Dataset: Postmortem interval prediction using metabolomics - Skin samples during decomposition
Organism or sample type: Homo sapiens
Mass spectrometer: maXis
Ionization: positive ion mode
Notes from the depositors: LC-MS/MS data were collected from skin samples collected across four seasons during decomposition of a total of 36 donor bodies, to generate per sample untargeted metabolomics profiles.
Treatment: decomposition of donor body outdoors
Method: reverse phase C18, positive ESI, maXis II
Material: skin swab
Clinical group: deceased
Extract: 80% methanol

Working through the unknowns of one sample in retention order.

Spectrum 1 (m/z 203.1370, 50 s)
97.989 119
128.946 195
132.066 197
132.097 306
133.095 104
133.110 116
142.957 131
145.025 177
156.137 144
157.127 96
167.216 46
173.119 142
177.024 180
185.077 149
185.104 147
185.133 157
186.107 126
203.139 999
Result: The ion is C9H19N2O3+. This scan alone may not settle the call.

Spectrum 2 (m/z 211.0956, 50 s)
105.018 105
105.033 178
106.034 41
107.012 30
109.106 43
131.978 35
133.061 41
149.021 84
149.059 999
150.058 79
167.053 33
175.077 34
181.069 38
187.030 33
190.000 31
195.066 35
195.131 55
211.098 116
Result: Likely 2-(2-Hydroxyethoxy)ethyl benzoate, O=C(OCCOCCO)c1ccccc1 (C11H14O4, [M+H]+). This scan alone may not settle the call. Confidence 0.77.
Peaks:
- 105.018: C3H5O4+
- 105.033: C7H5O+ benzoyl
- 149.059: C9H9O2+ (loss of C2H6O2)
- 211.098: C11H15O4+ precursor
Ranked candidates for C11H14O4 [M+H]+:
- 2-(2-Hydroxyethoxy)ethyl benzoate, O=C(OCCOCCO)c1ccccc1, p=77%
- something else, p=23%

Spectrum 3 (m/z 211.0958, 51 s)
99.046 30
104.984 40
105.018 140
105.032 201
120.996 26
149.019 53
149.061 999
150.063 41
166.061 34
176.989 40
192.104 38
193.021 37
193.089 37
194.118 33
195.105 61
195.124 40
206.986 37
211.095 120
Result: Likely 2-(2-Hydroxyethoxy)ethyl benzoate, O=C(OCCOCCO)c1ccccc1 (C11H14O4, [M+H]+). Likely class: Benzene and substituted derivatives. This scan alone may not settle the call. Confidence 0.77.
Peaks:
- 105.018: C3H5O4+
- 105.032: C7H5O+ benzoyl
- 149.061: C9H9O2+ (loss of C2H6O2)
- 211.095: C11H15O4+ precursor
Ranked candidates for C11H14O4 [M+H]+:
- 2-(2-Hydroxyethoxy)ethyl benzoate, O=C(OCCOCCO)c1ccccc1, p=77%
- something else, p=23%

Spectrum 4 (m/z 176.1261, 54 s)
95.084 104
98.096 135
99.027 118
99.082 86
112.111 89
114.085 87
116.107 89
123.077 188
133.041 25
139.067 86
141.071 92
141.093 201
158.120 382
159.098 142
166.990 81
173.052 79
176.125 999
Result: Mass differences fit CH2O2 + H2O to 112.111. Low-mass fragments fit 112.111 C7H14N+, 98.096 C6H12N+.

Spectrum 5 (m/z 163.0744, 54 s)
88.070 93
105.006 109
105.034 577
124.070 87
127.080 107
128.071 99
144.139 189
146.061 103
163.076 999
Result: Best ion formula, uncertain: C10H11O2+.

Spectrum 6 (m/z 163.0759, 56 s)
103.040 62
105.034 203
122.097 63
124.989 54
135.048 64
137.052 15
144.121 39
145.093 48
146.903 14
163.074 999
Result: Best ion formula, uncertain: C10H11O2+. This scan alone may not settle the call.

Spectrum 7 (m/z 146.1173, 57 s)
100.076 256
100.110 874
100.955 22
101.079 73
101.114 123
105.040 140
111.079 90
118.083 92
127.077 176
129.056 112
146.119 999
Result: Best ion formula, uncertain: C7H16NO2+. This scan alone may not settle the call. Confidence 0.87.
Peaks:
- 100.076: C5H10NO+ (loss of C2H6O)
- 100.110: C6H14N+ (loss of CH2O2)
- 111.079: C7H11O+ (loss of H2O + NH3)
- 146.119: C7H16NO2+ precursor

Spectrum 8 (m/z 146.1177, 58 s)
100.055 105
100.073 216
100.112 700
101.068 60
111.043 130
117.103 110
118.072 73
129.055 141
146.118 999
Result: Best ion formula, uncertain: C7H16NO2+.

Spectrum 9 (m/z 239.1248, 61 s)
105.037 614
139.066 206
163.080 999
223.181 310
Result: The ion is C13H19O4+. This scan alone may not settle the call. Some main peaks are unassigned, so the spectrum may be mixed.

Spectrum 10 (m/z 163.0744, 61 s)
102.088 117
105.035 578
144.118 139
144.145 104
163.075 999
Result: Best ion formula, uncertain: C10H11O2+. Confidence 0.68.
Peaks:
- 105.035: C7H5O+ (loss of C3H6O)
- 163.075: C10H11O2+ precursor
Ranked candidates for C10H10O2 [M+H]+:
- Benzoylacetone, CC(=O)CC(=O)c1ccccc1, p=25%
- Allyl benzoate, C=CCOC(=O)c1ccccc1, p=7%
- 1-(7-methoxycyclohepta-1,3,4,6-tetraen-1-yl)ethanone, COC1=CC=C=CC=C1C(C)=O, p=6%
- something else, p=62%

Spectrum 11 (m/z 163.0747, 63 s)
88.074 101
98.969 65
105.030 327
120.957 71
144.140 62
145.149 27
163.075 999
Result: Best ion formula, uncertain: C10H11O2+. This scan alone may not settle the call.

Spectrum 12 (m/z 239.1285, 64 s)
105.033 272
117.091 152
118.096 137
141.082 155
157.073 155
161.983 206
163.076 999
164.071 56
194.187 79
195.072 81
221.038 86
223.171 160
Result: Likely formula C13H18O4 ([M+H]+, ion C13H19O4+). This scan alone may not settle the call. Confidence 0.88.
Peaks:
- 105.033: C7H5O+
- 117.091: C6H13O2+
- 163.076: C10H11O2+ (loss of C3H8O2)

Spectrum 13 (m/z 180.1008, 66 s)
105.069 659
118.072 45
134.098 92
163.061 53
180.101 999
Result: Tentatively 2-(2-phenylethylamino)acetic acid, O=C(O)CNCCc1ccccc1 (C10H13NO2, [M+H]+). Confidence 0.57.
Peaks:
- 105.069: C8H9+ (loss of C2H5NO2)
- 134.098: C9H12N+ (loss of CH2O2)
- 180.101: C10H14NO2+ precursor
Ranked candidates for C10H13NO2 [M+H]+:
- 2-(2-phenylethylamino)acetic acid, O=C(O)CNCCc1ccccc1, p=57%
- something else, p=43%

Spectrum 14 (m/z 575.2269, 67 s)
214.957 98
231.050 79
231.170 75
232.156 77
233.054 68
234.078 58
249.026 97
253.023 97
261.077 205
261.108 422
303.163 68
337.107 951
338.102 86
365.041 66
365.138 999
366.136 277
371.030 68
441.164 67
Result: Likely formula C31H36O9 ([M+Na]+, ion C31H36NaO9+). Confidence 0.73.
Peaks:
- 231.170: C14H24NaO+
- 249.026: C8H9O9+
- 261.077: C14H13O5+
- 261.108: C13H18NaO4+
- 441.164: C26H26NaO5+

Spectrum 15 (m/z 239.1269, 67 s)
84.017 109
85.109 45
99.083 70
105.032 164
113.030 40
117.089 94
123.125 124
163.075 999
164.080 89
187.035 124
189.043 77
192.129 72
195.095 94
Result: Likely formula C13H18O4 ([M+H]+, ion C13H19O4+). Likely class: Benzene and substituted derivatives. This scan alone may not settle the call. Confidence 0.93.
Peaks:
- 117.089: C6H13O2+
- 163.075: C10H11O2+ (loss of C3H8O2)
Ranked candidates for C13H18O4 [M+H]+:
- 1-(2-hydroxypropoxy)propan-2-yl benzoate, CC(O)COCC(C)OC(=O)c1ccccc1, p=17%
- 1-(1-hydroxypropan-2-yloxy)propan-2-yl benzoate, CC(CO)OCC(C)OC(=O)c1ccccc1, p=8%
- 2-(2-hydroxypropoxy)propyl benzoate, CC(O)COC(C)COC(=O)c1ccccc1, p=8%
- 3-(3-hydroxypropoxy)propyl benzoate, O=C(OCCCOCCCO)c1ccccc1, p=5%
- 2-(1-hydroxypropan-2-yloxy)propyl benzoate, CC(CO)OC(C)COC(=O)c1ccccc1, p=4%
- something else, p=58%

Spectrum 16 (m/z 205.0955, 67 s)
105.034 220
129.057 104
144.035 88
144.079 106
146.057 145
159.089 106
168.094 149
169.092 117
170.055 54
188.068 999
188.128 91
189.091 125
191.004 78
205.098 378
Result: Best ion formula, uncertain: C11H13N2O2+.

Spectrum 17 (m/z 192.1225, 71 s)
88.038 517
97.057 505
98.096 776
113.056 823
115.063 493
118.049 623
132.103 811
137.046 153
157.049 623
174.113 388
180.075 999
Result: Mass differences fit H2O to 174.113, C2H4O2 to 132.103. Low-mass fragments fit 118.049 C4H8NO3+, 98.096 C6H12N+, 88.038 C3H6NO2+.

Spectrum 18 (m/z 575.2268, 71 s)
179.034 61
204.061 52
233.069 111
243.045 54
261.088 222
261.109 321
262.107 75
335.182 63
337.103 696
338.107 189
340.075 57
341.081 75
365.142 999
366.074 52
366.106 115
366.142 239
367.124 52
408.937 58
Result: Likely formula C31H36O9 ([M+Na]+, ion C31H36NaO9+). Confidence 0.73.
Peaks:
- 179.034: C9H7O4+
- 261.088: C16H14NaO2+
- 261.109: C13H18NaO4+
- 365.142: C22H21O5+

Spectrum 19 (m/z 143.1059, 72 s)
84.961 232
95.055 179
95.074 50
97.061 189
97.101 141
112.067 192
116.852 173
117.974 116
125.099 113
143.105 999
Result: Mass differences fit CH2O2 to 97.101. Low-mass fragments fit 97.101 C7H13+.

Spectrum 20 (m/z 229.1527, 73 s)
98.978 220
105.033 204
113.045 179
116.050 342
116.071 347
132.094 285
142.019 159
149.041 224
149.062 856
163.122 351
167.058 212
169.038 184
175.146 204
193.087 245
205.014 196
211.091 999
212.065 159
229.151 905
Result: Low-mass fragments fit 116.071 C5H10NO2+.

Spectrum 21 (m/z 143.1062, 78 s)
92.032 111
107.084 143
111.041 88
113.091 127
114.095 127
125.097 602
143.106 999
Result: Likely formula C8H14O2 ([M+H]+, ion C8H15O2+). This scan alone may not settle the call. Confidence 0.88.
Peaks:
- 107.084: C8H11+ (loss of 2 H2O)
- 125.097: C8H13O+ (loss of H2O)
- 143.106: C8H15O2+ precursor
Ranked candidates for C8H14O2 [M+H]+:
- gamma-Octanolactone, CCCCC1CCC(=O)O1, p=28%
- something else, p=72%

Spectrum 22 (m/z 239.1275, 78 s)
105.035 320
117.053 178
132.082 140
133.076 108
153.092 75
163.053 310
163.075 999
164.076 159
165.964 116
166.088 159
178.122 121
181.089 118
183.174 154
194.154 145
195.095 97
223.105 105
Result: The ion is C13H19O4+. This scan alone may not settle the call.

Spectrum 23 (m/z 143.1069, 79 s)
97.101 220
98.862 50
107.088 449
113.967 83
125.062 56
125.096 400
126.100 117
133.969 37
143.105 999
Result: Mass differences fit H2O to 125.096, CH2O2 to 97.101. Low-mass fragments fit 97.101 C7H13+.

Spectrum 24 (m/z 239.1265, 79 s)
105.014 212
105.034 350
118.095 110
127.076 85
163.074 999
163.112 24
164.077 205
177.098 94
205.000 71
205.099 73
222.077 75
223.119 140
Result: The ion is C13H19O4+. This scan alone may not settle the call. Some main peaks are unassigned, so the spectrum may be mixed.

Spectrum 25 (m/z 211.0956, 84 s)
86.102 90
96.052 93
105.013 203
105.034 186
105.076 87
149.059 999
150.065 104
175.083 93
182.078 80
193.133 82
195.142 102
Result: Likely 2-(2-Hydroxyethoxy)ethyl benzoate, O=C(OCCOCCO)c1ccccc1 (C11H14O4, [M+H]+). This scan alone may not settle the call. Confidence 0.74.
Peaks:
- 105.034: C7H5O+ benzoyl
- 149.059: C9H9O2+ (loss of C2H6O2)
Ranked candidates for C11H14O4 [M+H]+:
- 2-(2-Hydroxyethoxy)ethyl benzoate, O=C(OCCOCCO)c1ccccc1, p=74%
- something else, p=26%
